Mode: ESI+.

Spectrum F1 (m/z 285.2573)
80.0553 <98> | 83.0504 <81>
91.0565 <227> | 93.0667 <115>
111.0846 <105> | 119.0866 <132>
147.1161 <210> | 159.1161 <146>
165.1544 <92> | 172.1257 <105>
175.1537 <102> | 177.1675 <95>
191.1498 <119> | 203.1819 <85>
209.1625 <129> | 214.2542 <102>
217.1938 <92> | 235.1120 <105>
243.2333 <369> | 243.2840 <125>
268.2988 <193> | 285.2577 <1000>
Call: Tentative composition C21H33+. Another ion of the same compound would help confirm this. Retention 7.3 min.

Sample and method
Organism or sample type: Homo sapiens
Mass spectrometer: maXis impact HD
Material: stool (fecal swab)
Extract: 90% ethanol-water
Method: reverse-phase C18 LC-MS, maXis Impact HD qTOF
Project: American Gut Phase 1 - Metabolomics
Accession: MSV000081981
